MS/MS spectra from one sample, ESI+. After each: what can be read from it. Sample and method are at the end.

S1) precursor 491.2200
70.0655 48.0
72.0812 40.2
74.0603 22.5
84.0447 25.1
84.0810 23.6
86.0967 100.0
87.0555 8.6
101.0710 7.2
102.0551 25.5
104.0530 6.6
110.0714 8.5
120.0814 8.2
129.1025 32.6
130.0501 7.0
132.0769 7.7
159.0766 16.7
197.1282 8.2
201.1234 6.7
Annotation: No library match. No confident formula. Fragments with one fitting formula: 159.0766 C6H11N2O3+, 130.0501 C5H8NO3+, 120.0814 C8H10N+, 110.0714 C5H8N3+, 102.0551 C4H8NO2+, 101.0710 C4H9N2O+, 87.0555 C3H7N2O+, 86.0967 C5H12N+, 84.0810 C5H10N+, 84.0447 C4H6NO+, 74.0603 C3H8NO+, 72.0812 C4H10N+, 70.0655 C4H8N+. Often a marker: 86.0967 (leucine or isoleucine immonium), 84.0810 (lysine or pipecolate immonium), 84.0447 (glutamate or glutamine fragment); isomers are possible. Retention time: 1.2 min.

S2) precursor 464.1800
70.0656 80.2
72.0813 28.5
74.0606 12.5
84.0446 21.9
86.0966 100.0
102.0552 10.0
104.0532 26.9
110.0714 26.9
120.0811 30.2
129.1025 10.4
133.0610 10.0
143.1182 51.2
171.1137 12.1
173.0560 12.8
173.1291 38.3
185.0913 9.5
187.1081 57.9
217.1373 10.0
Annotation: Ion formula probably C17H30N5O8S+. (p = 0.89). Retention time: 1.4 min.
Assigned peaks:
  70.0656 C4H8N+
  72.0813 C4H10N+
  74.0606 C3H8NO+
  84.0446 C4H6NO+
  86.0966 C5H12N+
  102.0552 C4H8NO2+
  104.0532 C4H10NS+
  110.0714 C5H8N3+
  120.0811 C8H10N+
  133.0610 C4H9N2O3+
  143.1182 C7H15N2O+
  171.1137 C8H15N2O2+
  173.0560 C6H9N2O4+
  173.1291 C8H17N2O2+
  187.1081 C8H15N2O3+
  217.1373 C10H21N2OS+

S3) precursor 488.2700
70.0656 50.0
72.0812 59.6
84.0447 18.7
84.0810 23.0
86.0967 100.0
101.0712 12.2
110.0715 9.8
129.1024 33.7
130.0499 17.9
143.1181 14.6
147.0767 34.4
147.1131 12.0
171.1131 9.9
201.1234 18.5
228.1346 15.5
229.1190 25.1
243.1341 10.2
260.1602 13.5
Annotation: Ion formula probably C21H38N5O8+. (p = 0.68). Retention time: 1.3 min.
Assigned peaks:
  70.0656 C4H8N+
  72.0812 C4H10N+
  84.0447 C4H6NO+
  84.0810 C5H10N+
  86.0967 C5H12N+
  101.0712 C4H9N2O+
  110.0715 C5H8N3+
  130.0499 C5H8NO3+
  143.1181 C7H15N2O+
  147.0767 C5H11N2O3+
  147.1131 C6H15N2O2+
  171.1131 C8H15N2O2+
  201.1234 C9H17N2O3+
  228.1346 C10H18N3O3+
  229.1190 C10H17N2O4+
  243.1341 C11H19N2O4+
  260.1602 C11H22N3O4+

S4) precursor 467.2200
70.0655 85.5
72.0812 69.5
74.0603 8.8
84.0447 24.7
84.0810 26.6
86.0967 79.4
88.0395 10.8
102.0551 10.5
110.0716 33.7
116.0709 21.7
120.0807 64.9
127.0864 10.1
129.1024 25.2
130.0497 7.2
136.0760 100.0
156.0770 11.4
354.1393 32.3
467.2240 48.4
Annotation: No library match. No confident formula. Fragments with one fitting formula: 156.0770 C6H10N3O2+, 136.0760 C8H10NO+, 130.0497 C5H8NO3+, 120.0807 C8H10N+, 116.0709 C5H10NO2+, 110.0716 C5H8N3+, 102.0551 C4H8NO2+, 88.0395 C3H6NO2+, 86.0967 C5H12N+, 84.0810 C5H10N+, 84.0447 C4H6NO+, 74.0603 C3H8NO+, 72.0812 C4H10N+, 70.0655 C4H8N+. Often a marker: 136.0760 (tyrosine immonium), 120.0807 (phenylalanine immonium), 110.0716 (histidine immonium); isomers are possible. Retention time: 1.3 min.

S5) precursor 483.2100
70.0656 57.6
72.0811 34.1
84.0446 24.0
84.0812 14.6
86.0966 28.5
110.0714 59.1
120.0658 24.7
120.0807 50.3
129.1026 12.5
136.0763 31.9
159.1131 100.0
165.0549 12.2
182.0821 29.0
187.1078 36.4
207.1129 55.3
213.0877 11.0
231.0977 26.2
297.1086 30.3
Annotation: C21H31N4O9+; most likely C21H30N4O9 as [M+H]+. No structure assigned. (p = 0.79). Retention time: 1.4 min.
Assigned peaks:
  70.0656 C4H8N+
  72.0811 C4H10N+
  84.0446 C4H6NO+
  84.0812 C5H10N+
  86.0966 C5H12N+
  110.0714 C5H8N3+
  120.0658 C4H10NO3+
  120.0807 C8H10N+
  136.0763 C8H10NO+
  159.1131 C7H15N2O2+
  165.0549 C9H9O3+
  182.0821 C9H12NO3+
  187.1078 C8H15N2O3+
  207.1129 C11H15N2O2+
  213.0877 C9H13N2O4+
  231.0977 C9H15N2O5+
  297.1086 C13H17N2O6+

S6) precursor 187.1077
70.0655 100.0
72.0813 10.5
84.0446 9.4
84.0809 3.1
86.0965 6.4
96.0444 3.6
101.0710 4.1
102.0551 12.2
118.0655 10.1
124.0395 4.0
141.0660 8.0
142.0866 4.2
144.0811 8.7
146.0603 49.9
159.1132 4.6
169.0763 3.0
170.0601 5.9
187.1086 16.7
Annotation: [M+H]+ of C8H14N2O3; a weak lead is H-pro-ala-oh, CC(NC(=O)C1CCCN1)C(=O)O or something close to it. (p = 0.61). Retention time: 1.3 min.
Structure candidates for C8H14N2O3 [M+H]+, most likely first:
  H-pro-ala-oh, CC(NC(=O)C1CCCN1)C(=O)O, p=0.61
  other, p=0.39
Assigned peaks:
  70.0655 C4H8N+
  72.0813 C4H10N+
  84.0446 C4H6NO+
  86.0965 C5H12N+
  101.0710 C4H9N2O+
  102.0551 C4H8NO2+
  141.0660 C6H9N2O2+
  142.0866 C7H12NO2+
  159.1132 C7H15N2O2+
  187.1086 precursor

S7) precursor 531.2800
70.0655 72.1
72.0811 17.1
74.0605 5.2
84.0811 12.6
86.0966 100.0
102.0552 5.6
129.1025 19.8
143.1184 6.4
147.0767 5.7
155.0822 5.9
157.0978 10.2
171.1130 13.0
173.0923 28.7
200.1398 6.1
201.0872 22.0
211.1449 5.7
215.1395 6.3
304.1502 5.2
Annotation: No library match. No confident formula. Fragments with one fitting formula: 173.0923 C7H13N2O3+, 171.1130 C8H15N2O2+, 157.0978 C7H13N2O2+, 155.0822 C7H11N2O2+, 147.0767 C5H11N2O3+, 143.1184 C7H15N2O+, 102.0552 C4H8NO2+, 86.0966 C5H12N+, 84.0811 C5H10N+, 74.0605 C3H8NO+, 72.0811 C4H10N+, 70.0655 C4H8N+. Often a marker: 86.0966 (leucine or isoleucine immonium), 70.0655 (proline immonium); isomers are possible. Retention time: 1.4 min.

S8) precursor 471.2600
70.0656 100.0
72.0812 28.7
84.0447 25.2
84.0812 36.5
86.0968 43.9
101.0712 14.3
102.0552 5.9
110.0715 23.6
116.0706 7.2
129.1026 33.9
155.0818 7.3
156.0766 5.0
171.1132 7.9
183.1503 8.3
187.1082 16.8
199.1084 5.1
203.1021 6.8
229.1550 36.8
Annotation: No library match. Candidate ion formulas, none certain: C25H35N4O5+ 0.14. Fragments with one fitting formula: 171.1132 C8H15N2O2+, 156.0766 C6H10N3O2+, 155.0818 C7H11N2O2+, 116.0706 C5H10NO2+, 110.0715 C5H8N3+, 102.0552 C4H8NO2+, 101.0712 C4H9N2O+, 86.0968 C5H12N+, 84.0812 C5H10N+, 84.0447 C4H6NO+, 72.0812 C4H10N+, 70.0656 C4H8N+. Often a marker: 110.0715 (histidine immonium), 86.0968 (leucine or isoleucine immonium), 84.0812 (lysine or pipecolate immonium); isomers are possible. Retention time: 1.4 min.

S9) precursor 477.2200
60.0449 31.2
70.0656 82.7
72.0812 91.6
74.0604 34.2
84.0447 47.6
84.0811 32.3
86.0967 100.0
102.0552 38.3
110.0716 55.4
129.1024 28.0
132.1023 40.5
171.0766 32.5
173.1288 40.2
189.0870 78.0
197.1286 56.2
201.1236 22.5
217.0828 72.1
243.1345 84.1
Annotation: Ion formula probably C19H33N4O10+. The call may need more than this one scan. (p = 0.65). Retention time: 1.3 min.
Assigned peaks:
  60.0449 C2H6NO+
  70.0656 C4H8N+
  72.0812 C4H10N+
  74.0604 C3H8NO+
  84.0447 C4H6NO+
  84.0811 C5H10N+
  86.0967 C5H12N+
  102.0552 C4H8NO2+
  110.0716 C5H8N3+
  132.1023 C6H14NO2+
  171.0766 C7H11N2O3+
  173.1288 C8H17N2O2+
  189.0870 C7H13N2O4+
  197.1286 C10H17N2O2+
  201.1236 C9H17N2O3+
  217.0828 C8H13N2O5+
  243.1345 C11H19N2O4+

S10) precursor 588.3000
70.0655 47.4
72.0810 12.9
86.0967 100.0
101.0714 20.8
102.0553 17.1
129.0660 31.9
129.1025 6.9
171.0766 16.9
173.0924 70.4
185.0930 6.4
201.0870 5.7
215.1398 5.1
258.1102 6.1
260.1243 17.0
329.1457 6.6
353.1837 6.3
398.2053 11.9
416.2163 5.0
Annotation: Ion formula probably C24H42N7O10+. The call may need more than this one scan. (p = 0.54). Retention time: 1.4 min.
Assigned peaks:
  70.0655 C4H8N+
  72.0810 C4H10N+
  86.0967 C5H12N+
  101.0714 C4H9N2O+
  102.0553 C4H8NO2+
  129.0660 C5H9N2O2+
  171.0766 C7H11N2O3+
  173.0924 C7H13N2O3+
  185.0930 C8H13N2O3+
  201.0870 C8H13N2O4+
  215.1398 C10H19N2O3+
  258.1102 C11H12N7O+
  260.1243 C10H18N3O5+

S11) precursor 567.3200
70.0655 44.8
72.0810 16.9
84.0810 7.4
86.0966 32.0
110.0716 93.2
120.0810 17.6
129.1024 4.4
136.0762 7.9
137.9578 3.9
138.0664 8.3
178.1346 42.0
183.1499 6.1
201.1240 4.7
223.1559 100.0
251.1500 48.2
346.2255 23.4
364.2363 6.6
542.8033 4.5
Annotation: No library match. No confident formula. Fragments with one fitting formula: 138.0664 C6H8N3O+, 136.0762 C8H10NO+, 120.0810 C8H10N+, 110.0716 C5H8N3+, 86.0966 C5H12N+, 84.0810 C5H10N+, 72.0810 C4H10N+, 70.0655 C4H8N+. Often a marker: 120.0810 (phenylalanine immonium), 110.0716 (histidine immonium), 86.0966 (leucine or isoleucine immonium); isomers are possible. Retention time: 1.3 min.

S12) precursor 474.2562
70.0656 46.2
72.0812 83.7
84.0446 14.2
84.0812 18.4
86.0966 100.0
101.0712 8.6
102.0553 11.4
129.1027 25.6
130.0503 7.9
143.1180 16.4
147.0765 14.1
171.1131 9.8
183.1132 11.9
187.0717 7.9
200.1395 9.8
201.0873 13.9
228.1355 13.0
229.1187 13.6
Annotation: C20H36N5O8+; most likely C20H35N5O8 as [M+H]+. No structure assigned. (p = 0.75). Retention time: 1.3 min.
Assigned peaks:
  70.0656 C4H8N+
  72.0812 C4H10N+
  84.0446 C4H6NO+
  84.0812 C5H10N+
  86.0966 C5H12N+
  101.0712 C4H9N2O+
  102.0553 C4H8NO2+
  130.0503 C5H8NO3+
  143.1180 C7H15N2O+
  147.0765 C5H11N2O3+
  171.1131 C8H15N2O2+
  183.1132 C9H15N2O2+
  187.0717 C7H11N2O4+
  200.1395 C9H18N3O2+
  201.0873 C8H13N2O4+
  228.1355 C10H18N3O3+
  229.1187 C10H17N2O4+

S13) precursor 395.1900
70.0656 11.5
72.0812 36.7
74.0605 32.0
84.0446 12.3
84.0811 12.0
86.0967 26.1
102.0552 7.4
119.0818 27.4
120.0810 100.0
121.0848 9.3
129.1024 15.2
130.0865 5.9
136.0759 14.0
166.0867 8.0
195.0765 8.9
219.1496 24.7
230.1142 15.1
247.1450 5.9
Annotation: C16H28N4NaO6+; most likely C8H14N2O3 as [2M+Na]+. No structure assigned. Another ion of the same compound would help confirm this. (p = 0.74). Retention time: 1.3 min.
Assigned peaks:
  70.0656 C4H8N+
  72.0812 C4H10N+
  74.0605 C3H8NO+
  84.0446 C4H6NO+
  84.0811 C5H10N+
  86.0967 C5H12N+
  102.0552 C4H8NO2+
  119.0818 C4H11N2O2+
  120.0810 C8H10N+
  130.0865 C6H12NO2+
  136.0759 C8H10NO+
  166.0867 C9H12NO2+
  195.0765 C9H11N2O3+
  219.1496 C13H19N2O+
  230.1142 C9H16N3O4+
  247.1450 C14H19N2O2+

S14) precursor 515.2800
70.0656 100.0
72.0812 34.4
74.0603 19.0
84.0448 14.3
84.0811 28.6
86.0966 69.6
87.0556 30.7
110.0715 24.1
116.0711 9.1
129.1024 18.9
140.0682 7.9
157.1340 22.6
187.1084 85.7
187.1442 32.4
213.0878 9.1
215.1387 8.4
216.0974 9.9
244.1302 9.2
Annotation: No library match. No confident formula. Fragments with one fitting formula: 157.1340 C8H17N2O+, 116.0711 C5H10NO2+, 110.0715 C5H8N3+, 87.0556 C3H7N2O+, 86.0966 C5H12N+, 84.0811 C5H10N+, 84.0448 C4H6NO+, 74.0603 C3H8NO+, 72.0812 C4H10N+, 70.0656 C4H8N+. Often a marker: 110.0715 (histidine immonium), 86.0966 (leucine or isoleucine immonium), 84.0811 (lysine or pipecolate immonium); isomers are possible. Retention time: 1.3 min.

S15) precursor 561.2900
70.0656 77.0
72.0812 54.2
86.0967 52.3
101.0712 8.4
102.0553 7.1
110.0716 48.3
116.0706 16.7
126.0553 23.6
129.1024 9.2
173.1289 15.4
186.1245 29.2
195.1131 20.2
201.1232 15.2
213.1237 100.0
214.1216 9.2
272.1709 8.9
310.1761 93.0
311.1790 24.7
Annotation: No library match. No confident formula. Fragments with one fitting formula: 173.1289 C8H17N2O2+, 126.0553 C6H8NO2+, 116.0706 C5H10NO2+, 110.0716 C5H8N3+, 102.0553 C4H8NO2+, 101.0712 C4H9N2O+, 86.0967 C5H12N+, 72.0812 C4H10N+, 70.0656 C4H8N+. Often a marker: 110.0716 (histidine immonium), 86.0967 (leucine or isoleucine immonium), 70.0656 (proline immonium); isomers are possible. Retention time: 1.3 min.

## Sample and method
Species: Mus musculus
MS platform: Q Exactive
Preparation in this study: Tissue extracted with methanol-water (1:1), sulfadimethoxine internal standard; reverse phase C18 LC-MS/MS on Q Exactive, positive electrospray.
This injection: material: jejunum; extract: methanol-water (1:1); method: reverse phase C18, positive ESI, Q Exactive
Data set: ABX 3D Mouse Plates 1-16
MassIVE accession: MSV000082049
